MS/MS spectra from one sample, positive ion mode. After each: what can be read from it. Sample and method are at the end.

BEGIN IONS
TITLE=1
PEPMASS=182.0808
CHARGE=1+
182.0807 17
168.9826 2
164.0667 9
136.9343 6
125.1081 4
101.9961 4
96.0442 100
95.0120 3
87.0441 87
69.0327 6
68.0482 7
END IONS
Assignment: Ion formula probably C9H12NO3+. RT 144 s.
Annotated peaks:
69.0327 = C4H5O+
87.0441 = C4H7O2+ (C5H5NO lost)
96.0442 = C5H6NO+ (C4H6O2 lost)
182.0807 = C9H12NO3+ (precursor)
Ranked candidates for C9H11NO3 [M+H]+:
4-pyridin-3-yloxybutanoic acid, O=C(O)CCCOc1cccnc1 (0.11)
something else (0.89)

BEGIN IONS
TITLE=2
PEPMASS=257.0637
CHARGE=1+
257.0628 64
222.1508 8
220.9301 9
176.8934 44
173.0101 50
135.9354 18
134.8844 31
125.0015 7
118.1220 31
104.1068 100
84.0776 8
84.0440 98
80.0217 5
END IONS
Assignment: No confident match or formula. RT 153 s.

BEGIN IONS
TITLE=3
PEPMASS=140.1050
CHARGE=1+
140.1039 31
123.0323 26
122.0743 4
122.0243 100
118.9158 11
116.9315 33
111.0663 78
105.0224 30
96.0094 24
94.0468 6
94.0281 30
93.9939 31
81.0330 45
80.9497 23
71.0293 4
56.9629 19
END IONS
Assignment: Ion formula C6H15NNaO+; adduct and structure open. Another ion of the same compound would help confirm this. Much of the strong signal is not assigned to this ion. RT 153 s.

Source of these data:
Species: Mus musculus
MS platform: 6545 Q-TOF LC/MS
Extract: chloroform-methanol-water (1:3:1)
Treatment: LPS ARDS plus IL10 engineered EVs
Material: bronchoalveolar lavage fluid
Health: ARDS model
Latitude and longitude as deposited: 40.00 N, 83.02 W
Data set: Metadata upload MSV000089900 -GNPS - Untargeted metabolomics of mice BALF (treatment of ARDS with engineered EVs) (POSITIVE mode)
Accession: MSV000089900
